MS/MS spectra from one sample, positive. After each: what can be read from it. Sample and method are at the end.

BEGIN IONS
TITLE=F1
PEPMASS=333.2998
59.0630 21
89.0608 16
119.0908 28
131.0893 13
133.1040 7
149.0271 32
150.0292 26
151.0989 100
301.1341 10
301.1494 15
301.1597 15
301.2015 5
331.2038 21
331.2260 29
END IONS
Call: Ion formula probably C19H41O4+. Some main peaks are unassigned, so the spectrum may be mixed. It comes off at 2.2 min.

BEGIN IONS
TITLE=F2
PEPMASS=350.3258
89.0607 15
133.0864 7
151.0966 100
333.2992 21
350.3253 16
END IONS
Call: Tentatively 2-[2-(2-tridecoxyethoxy)ethoxy]ethanol, CCCCCCCCCCCCCOCCOCCOCCO or a related isomer (C19H40O4, [M+NH4]+). Class: Organooxygen compounds. Confidence 0.51. It comes off at 2.2 min.
Chance of each structure for C19H40O4 [M+NH4]+: 0.51 2-[2-(2-tridecoxyethoxy)ethoxy]ethanol, CCCCCCCCCCCCCOCCOCCOCCO; 0.49 something else
Fragment ions: 350.3253 = C19H44NO4+ (precursor); 333.2992 = C19H41O4+ (loss of NH3); 151.0966 = C6H15O4+ (loss of C13H29N)

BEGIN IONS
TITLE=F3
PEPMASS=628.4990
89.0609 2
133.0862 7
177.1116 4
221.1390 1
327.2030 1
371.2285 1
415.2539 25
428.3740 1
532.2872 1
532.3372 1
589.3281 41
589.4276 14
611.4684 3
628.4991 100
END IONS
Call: Composition C32H70NO10+; not identified further. It comes off at 2.2 min.

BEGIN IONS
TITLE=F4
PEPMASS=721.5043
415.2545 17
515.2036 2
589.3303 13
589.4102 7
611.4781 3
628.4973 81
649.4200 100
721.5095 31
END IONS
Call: Ion formula probably C36H74NaO12+. Another ion of the same compound would help confirm this. Some main peaks are unassigned, so the spectrum may be mixed. It comes off at 2.3 min.

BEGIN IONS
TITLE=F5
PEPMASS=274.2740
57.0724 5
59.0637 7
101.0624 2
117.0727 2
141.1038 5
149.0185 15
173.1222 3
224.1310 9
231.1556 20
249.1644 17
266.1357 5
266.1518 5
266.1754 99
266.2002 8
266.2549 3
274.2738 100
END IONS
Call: Ion formula probably C16H36NO2+. Some main peaks are unassigned, so the spectrum may be mixed. It comes off at 2.3 min.

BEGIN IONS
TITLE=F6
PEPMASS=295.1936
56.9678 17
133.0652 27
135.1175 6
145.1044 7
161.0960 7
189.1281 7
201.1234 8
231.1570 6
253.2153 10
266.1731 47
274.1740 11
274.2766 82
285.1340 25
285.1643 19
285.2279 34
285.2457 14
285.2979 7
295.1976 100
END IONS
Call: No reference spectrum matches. Formula: undetermined. By mass alone: 135.1175 C10H15+. It comes off at 2.3 min.

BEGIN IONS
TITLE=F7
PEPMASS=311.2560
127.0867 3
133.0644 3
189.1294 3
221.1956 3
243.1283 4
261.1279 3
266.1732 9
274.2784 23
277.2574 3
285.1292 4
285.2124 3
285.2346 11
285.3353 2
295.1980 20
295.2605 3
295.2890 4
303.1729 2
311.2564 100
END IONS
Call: Ion formula probably C17H36NaO3+. Another ion of the same compound would help confirm this. It comes off at 2.3 min.

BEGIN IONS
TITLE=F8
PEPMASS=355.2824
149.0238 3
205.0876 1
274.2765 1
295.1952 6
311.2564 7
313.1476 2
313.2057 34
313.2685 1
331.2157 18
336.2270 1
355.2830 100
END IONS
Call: Ion formula probably C19H40NaO4+. Another ion of the same compound would help confirm this. It comes off at 2.3 min.

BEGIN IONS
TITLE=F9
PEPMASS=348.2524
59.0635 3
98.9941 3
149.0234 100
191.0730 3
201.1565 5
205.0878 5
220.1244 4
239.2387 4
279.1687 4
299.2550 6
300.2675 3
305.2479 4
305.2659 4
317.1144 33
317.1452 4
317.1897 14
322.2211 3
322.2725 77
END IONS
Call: Ion formula probably C21H34NO3+. Some main peaks are unassigned, so the spectrum may be mixed. It comes off at 2.3 min.

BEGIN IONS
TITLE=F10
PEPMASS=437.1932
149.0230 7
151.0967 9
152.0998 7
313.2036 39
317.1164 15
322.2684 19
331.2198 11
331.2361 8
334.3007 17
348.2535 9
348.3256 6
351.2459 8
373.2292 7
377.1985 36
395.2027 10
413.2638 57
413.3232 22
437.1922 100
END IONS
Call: Ion formula probably C24H30NaO6+. Some main peaks are unassigned, so the spectrum may be mixed. It comes off at 2.3 min.

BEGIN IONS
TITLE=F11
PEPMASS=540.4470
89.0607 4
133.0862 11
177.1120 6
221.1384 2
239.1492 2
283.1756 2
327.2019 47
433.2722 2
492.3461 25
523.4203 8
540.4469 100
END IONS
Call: Ion C28H62NO8+, likely [M+NH4]+ of C28H58O8; structure open. Confidence 0.85. It comes off at 2.3 min.
Chance of each structure for C28H58O8 [M+NH4]+: 0.26 CCCCCCCCCCCCCCOCCOCCOCCOCCOCCOCCOCCO; 0.06 CCCCCCCCCCCCC(C)OCCOCCOCCOCCOCCOCCOCCO (in silico); 0.68 something else
Fragment ions: 540.4469 = C28H62NO8+ (precursor); 523.4203 = C28H59O8+ (loss of NH3); 327.2019 = C14H31O8+

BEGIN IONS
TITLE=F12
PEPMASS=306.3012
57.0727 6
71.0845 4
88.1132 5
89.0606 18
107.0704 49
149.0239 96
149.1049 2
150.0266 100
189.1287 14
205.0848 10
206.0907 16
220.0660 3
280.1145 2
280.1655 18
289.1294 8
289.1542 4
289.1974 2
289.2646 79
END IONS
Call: Ion formula probably C17H40NO3+. A better scan would help confirm this. Some main peaks are unassigned, so the spectrum may be mixed. It comes off at 2.4 min.

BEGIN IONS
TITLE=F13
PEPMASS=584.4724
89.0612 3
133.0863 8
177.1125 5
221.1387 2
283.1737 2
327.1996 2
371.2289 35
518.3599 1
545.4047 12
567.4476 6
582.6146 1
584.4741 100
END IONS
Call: Tentatively CCCCCCCCCCCCCCOCCOCCOCCOCCOCCOCCOCCOCCO or a related isomer (C30H62O9, [M+NH4]+). Confidence 0.50. It comes off at 2.4 min.
Chance of each structure for C30H62O9 [M+NH4]+: 0.39 CCCCCCCCCCCCCCOCCOCCOCCOCCOCCOCCOCCOCCO; 0.05 CCCCCCCCCCCCC(C)OCCOCCOCCOCCOCCOCCOCCOCCO (in silico); 0.56 something else
Fragment ions: 584.4741 = C30H66NO9+ (precursor); 567.4476 = C30H63O9+ (loss of NH3); 371.2289 = C16H35O9+; 221.1387 = C10H21O5+; 177.1125 = C8H17O4+; 133.0863 = C6H13O3+

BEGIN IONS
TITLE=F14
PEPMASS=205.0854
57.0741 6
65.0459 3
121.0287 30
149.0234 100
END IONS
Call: Likely Monobutyl phthalate, CCCCOC(=O)c1ccccc1C(=O)O or a close isomer (C12H14O4, [M+H-H2O]+). Class: Benzene and substituted derivatives. Confidence 0.86. It comes off at 2.4 min.
Chance of each structure for C12H14O4 [M+H-H2O]+: 0.41 Monobutyl phthalate, CCCCOC(=O)c1ccccc1C(=O)O; 0.59 something else
Fragment ions: 149.0234 = C8H5O3+ (loss of C4H8); 121.0287 = C7H5O2+ (loss of C5H8O)

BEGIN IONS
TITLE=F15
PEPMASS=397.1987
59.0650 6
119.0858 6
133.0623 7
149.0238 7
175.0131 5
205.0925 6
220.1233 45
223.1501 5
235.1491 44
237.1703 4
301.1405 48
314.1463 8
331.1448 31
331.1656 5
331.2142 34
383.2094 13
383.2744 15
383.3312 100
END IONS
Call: Ion formula probably C22H30NaO5+. Some main peaks are unassigned, so the spectrum may be mixed. It comes off at 2.4 min.

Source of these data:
Source: Mus musculus
This injection: method: QTOF positive mode; material: retinal tissue; sex: male; time: 1 year old
Project: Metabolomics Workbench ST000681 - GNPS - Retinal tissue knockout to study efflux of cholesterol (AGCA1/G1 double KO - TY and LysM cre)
Tags: Metabolomics Workbench, ST000681, MS analysis
